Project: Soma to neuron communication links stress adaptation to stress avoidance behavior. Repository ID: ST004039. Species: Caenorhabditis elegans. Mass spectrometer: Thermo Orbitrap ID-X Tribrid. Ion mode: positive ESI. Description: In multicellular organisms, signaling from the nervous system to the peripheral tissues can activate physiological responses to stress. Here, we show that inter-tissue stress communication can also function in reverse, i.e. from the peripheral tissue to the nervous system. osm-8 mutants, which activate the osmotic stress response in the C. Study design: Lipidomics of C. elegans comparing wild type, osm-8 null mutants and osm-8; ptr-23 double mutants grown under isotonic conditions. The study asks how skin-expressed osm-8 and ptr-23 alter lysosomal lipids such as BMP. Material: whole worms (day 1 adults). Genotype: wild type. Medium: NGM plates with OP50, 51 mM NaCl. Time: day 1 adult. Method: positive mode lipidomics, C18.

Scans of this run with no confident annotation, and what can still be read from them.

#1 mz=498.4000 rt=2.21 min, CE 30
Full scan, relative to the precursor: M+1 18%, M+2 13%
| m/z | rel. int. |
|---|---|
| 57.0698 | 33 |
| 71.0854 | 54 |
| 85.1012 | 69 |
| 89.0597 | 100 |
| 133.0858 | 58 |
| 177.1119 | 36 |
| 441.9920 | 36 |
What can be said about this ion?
[M+NH4]+ of C25H52O8; a weak lead is CCCCCCCCCCCOCCOCCOCCOCCOCCOCCOCCO or something close to it. Estimated probability 0.52.
Annotated peaks: m/z 57.0698 C4H9+; m/z 71.0854 C5H11+; m/z 85.1012 C6H13+; m/z 89.0597 C4H9O2+; m/z 133.0858 C6H13O3+; m/z 177.1119 C8H17O4+
Ranked candidates for C25H52O8 [M+NH4]+: CCCCCCCCCCOCC(C)OCCOCCOCCOCCOCCOCCO 0.30; CCCCCCCCCCCOCCOCCOCCOCCOCCOCCOCCO 0.12; something else 0.58

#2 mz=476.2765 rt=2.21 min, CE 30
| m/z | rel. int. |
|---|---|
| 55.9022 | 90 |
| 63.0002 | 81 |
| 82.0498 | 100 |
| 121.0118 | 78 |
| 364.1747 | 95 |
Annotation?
Ion formula probably C23H43NO7P+. A better scan would help confirm this. The spectrum may be mixed.

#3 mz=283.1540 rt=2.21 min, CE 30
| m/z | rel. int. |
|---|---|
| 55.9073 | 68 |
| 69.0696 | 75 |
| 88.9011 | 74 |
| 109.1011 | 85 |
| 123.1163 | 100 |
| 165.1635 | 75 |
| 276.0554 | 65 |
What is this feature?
Ion formula probably C15H23O5+. Estimated probability 0.61. The spectrum may be mixed.
Annotated peaks: m/z 69.0696 C5H9+; m/z 109.1011 C8H13+; m/z 123.1163 C9H15+; m/z 165.1635 C12H21+

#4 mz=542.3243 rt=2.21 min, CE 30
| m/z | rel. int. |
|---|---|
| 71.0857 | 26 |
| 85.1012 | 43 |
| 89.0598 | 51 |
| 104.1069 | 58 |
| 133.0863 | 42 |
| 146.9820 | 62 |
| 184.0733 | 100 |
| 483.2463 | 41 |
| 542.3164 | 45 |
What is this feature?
A weak lead: LPC 20:5, C28H48NO7P, [M+H]+. Estimated probability 0.61. The spectrum may be mixed.
Annotated peaks: m/z 71.0857 C5H11+; m/z 85.1012 C6H13+; m/z 104.1069 C5H14NO+; m/z 184.0733 C5H15NO4P+

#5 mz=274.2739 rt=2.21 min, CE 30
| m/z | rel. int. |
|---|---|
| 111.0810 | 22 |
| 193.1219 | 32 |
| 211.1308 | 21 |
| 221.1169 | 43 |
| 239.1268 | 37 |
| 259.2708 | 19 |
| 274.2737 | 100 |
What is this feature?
Ion formula probably C16H36NO2+. Some main peaks are unassigned, so the spectrum may be mixed. The spectrum may be mixed.

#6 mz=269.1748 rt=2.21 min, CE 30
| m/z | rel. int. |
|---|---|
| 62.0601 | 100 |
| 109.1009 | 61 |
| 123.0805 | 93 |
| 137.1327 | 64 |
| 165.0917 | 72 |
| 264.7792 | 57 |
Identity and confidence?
The ion is C15H25O4+. A better scan would help confirm this. Estimated probability 0.97. The spectrum may be mixed.
Annotated peaks: m/z 109.1009 C8H13+; m/z 123.0805 C8H11O+; m/z 137.1327 C10H17+; m/z 165.0917 C10H13O2+

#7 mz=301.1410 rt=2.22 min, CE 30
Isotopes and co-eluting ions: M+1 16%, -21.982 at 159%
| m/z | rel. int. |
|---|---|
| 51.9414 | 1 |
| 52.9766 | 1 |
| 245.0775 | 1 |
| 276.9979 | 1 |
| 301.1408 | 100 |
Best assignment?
Ion formula probably C16H22NaO4+.

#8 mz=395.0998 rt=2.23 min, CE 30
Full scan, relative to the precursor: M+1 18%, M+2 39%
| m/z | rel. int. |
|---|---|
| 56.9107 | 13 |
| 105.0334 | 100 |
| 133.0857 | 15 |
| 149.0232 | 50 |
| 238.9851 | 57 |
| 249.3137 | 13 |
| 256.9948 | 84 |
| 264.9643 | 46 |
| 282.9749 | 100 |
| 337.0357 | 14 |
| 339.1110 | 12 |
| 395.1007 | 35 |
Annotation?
Small ions: 133.0857 C6H13O3+. Candidate ion formulas, none certain: C18H20ClN2O6+ 0.17.

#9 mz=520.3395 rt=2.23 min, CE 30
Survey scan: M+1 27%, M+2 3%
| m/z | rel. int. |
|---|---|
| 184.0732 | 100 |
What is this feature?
Probably LPC 18:2, C26H50NO7P, as [M+H]+. Estimated probability 0.72.
Annotated peaks: m/z 184.0732 C5H15NO4P+

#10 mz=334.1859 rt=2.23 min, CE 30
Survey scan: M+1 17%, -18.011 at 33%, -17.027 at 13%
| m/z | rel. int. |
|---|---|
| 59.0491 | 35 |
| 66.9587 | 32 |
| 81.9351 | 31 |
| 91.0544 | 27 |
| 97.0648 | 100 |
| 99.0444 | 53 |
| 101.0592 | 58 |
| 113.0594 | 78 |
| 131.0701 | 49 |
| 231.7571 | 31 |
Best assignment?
C15H28NO7+; most likely C15H24O7 as [M+NH4]+. No structure assigned. A better scan would help confirm this. Estimated probability 0.75.
Annotated peaks: m/z 59.0491 C3H7O+; m/z 91.0544 C7H7+; m/z 97.0648 C6H9O+; m/z 99.0444 C5H7O2+; m/z 101.0592 C5H9O2+; m/z 113.0594 C6H9O2+; m/z 131.0701 C6H11O3+

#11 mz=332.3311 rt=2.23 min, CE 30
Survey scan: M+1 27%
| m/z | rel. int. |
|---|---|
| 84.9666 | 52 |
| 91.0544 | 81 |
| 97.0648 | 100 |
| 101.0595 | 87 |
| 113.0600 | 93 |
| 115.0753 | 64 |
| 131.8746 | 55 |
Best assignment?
The ion is C23H42N+. A better scan would help confirm this. Some main peaks are unassigned, so the spectrum may be mixed.

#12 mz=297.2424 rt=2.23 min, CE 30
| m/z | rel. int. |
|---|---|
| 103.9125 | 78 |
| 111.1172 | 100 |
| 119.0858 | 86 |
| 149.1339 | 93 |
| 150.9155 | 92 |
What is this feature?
Ion formula probably C18H33O3+. The spectrum may be mixed.

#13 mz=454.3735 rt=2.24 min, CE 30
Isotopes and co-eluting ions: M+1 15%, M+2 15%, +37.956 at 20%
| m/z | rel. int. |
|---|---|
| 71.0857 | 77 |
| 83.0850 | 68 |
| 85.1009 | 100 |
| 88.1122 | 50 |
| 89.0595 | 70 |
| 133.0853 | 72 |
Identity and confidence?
Ion formula probably C23H52NO7+. Estimated probability 0.80.
Annotated peaks: m/z 71.0857 C5H11+; m/z 83.0850 C6H11+; m/z 85.1009 C6H13+; m/z 89.0595 C4H9O2+; m/z 133.0853 C6H13O3+

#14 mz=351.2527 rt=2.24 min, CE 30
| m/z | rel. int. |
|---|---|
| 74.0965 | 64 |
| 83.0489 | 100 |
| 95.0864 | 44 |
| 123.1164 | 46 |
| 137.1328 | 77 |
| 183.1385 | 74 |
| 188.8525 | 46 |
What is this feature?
Ion formula probably C21H35O4+. Estimated probability 0.69. The spectrum may be mixed.
Annotated peaks: m/z 83.0489 C5H7O+; m/z 123.1164 C9H15+; m/z 137.1328 C10H17+; m/z 183.1385 C11H19O2+

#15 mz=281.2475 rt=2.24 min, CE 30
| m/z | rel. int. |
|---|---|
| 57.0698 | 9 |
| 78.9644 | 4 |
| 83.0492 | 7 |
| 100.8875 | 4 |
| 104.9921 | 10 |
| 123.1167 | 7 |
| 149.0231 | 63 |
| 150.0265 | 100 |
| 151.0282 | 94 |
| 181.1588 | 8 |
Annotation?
Ion formula probably C18H33O2+. A better scan would help confirm this. Some main peaks are unassigned, so the spectrum may be mixed. The spectrum may be mixed.

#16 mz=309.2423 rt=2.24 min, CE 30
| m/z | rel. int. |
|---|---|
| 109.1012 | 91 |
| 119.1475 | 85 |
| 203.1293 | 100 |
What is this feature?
The ion is C19H33O3+. A better scan would help confirm this. The spectrum may be mixed.

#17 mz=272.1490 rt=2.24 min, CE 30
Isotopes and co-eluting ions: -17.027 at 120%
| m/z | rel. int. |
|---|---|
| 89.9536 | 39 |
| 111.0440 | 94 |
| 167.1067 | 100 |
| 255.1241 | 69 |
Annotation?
Ion formula probably C13H22NO5+. Estimated probability 0.66.
Annotated peaks: m/z 111.0440 C6H7O2+; m/z 167.1067 C10H15O2+

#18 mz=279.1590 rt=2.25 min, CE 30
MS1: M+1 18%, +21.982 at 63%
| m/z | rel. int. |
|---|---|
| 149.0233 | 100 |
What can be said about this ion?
[M+H]+ of C16H22O4; a weak lead is Dibutyl phthalate, CCCCOC(=O)c1ccccc1C(=O)OCCCC or something close to it. Estimated probability 0.55.
Annotated peaks: m/z 149.0233 C8H5O3+
Ranked candidates for C16H22O4 [M+H]+: Dibutyl phthalate, CCCCOC(=O)c1ccccc1C(=O)OCCCC 0.55; Diisobutyl phthalate, CC(C)COC(=O)c1ccccc1C(=O)OCC(C)C 0.11; something else 0.34

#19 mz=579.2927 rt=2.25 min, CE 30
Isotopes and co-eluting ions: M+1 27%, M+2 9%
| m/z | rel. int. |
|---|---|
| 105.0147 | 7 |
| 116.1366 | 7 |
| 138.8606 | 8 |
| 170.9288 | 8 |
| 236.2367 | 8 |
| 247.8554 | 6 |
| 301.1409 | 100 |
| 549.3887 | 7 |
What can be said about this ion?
Ion formula probably C32H44NaO8+. Estimated probability 0.62.
Annotated peaks: m/z 301.1409 C16H22NaO4+

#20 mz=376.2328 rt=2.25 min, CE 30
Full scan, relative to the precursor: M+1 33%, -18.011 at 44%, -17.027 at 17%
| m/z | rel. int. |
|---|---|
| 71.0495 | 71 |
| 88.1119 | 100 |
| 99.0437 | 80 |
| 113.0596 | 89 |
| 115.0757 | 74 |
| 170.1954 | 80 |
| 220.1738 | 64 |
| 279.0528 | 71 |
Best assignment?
Ion formula probably C18H34NO7+. A better scan would help confirm this. Estimated probability 0.80.
Annotated peaks: m/z 71.0495 C4H7O+; m/z 88.1119 C5H14N+; m/z 99.0437 C5H7O2+; m/z 113.0596 C6H9O2+; m/z 115.0757 C6H11O2+

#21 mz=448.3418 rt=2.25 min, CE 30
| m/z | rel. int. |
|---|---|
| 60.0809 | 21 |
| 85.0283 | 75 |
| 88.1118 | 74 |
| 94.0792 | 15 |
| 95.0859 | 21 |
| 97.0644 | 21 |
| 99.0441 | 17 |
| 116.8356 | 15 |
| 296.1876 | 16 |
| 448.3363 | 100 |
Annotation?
Candidate ion formulas, none certain: C27H46NO4+ 0.86. Assuming C27H46NO4+: peaks explained: 99.0441 C5H7O2+, 97.0644 C6H9O+, 95.0859 C7H11+, 88.1118 C5H14N+, 85.0283 C4H5O2+, 60.0809 C3H10N+. The spectrum may be mixed.

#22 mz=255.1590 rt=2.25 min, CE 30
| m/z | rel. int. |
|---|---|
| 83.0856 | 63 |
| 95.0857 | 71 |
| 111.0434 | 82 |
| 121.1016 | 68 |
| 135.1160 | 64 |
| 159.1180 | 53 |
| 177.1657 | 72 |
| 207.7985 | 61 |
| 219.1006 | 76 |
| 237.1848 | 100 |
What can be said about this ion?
Ion formula probably C14H23O4+. A better scan would help confirm this. The spectrum may be mixed.

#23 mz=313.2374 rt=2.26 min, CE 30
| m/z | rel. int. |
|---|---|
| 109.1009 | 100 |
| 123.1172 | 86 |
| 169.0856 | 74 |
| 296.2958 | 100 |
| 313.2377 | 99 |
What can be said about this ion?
Ion formula probably C18H33O4+. Estimated probability 0.89. The spectrum may be mixed.
Annotated peaks: m/z 109.1009 C8H13+; m/z 123.1172 C9H15+; m/z 169.0856 C9H13O3+; m/z 313.2377 C18H33O4+ (precursor)

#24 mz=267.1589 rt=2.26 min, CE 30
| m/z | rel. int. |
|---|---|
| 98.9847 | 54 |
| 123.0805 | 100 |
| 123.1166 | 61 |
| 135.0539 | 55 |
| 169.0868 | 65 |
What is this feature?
Ion formula probably C15H23O4+. The spectrum may be mixed.

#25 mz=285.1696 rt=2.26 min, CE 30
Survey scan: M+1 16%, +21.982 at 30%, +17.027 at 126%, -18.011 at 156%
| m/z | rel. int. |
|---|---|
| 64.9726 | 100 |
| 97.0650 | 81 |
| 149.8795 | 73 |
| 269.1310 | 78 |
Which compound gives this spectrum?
Ion formula probably C15H25O5+. A better scan would help confirm this. Some main peaks are unassigned, so the spectrum may be mixed.

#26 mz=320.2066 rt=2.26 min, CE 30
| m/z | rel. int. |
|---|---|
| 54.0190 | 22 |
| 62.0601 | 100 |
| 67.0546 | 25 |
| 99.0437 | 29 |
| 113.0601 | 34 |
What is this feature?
Ion formula probably C15H30NO6+. Estimated probability 0.72. The spectrum may be mixed.
Annotated peaks: m/z 62.0601 C2H8NO+; m/z 67.0546 C5H7+; m/z 99.0437 C5H7O2+; m/z 113.0601 C6H9O2+

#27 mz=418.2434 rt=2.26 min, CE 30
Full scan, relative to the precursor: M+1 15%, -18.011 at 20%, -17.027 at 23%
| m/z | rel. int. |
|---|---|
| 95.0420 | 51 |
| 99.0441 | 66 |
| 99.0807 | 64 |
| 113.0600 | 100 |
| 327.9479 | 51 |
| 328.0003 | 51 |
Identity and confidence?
Ion formula probably C20H36NO8+. A better scan would help confirm this. Estimated probability 0.71.
Annotated peaks: m/z 99.0441 C5H7O2+; m/z 99.0807 C6H11O+; m/z 113.0600 C6H9O2+

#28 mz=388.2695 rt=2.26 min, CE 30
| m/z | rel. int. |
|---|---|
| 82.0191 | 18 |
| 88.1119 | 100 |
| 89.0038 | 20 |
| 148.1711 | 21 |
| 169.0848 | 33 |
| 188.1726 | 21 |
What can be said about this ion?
Ion formula probably C20H38NO6+. Estimated probability 0.65. The spectrum may be mixed.
Annotated peaks: m/z 169.0848 C9H13O3+

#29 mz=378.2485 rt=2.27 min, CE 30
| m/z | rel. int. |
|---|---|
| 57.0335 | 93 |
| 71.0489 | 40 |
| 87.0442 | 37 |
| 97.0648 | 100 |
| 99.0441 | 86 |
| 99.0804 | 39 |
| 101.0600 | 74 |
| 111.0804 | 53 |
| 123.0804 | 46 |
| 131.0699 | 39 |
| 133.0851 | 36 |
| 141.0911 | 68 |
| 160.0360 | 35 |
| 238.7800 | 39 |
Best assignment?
C18H36NO7+; most likely C18H32O7 as [M+NH4]+. No structure assigned. A better scan would help confirm this. Estimated probability 0.85. The spectrum may be mixed.
Annotated peaks: m/z 57.0335 C3H5O+; m/z 71.0489 C4H7O+; m/z 87.0442 C4H7O2+; m/z 97.0648 C6H9O+; m/z 99.0441 C5H7O2+; m/z 99.0804 C6H11O+; m/z 101.0600 C5H9O2+; m/z 111.0804 C7H11O+; m/z 123.0804 C8H11O+; m/z 131.0699 C6H11O3+; m/z 133.0851 C6H13O3+; m/z 141.0911 C8H13O2+
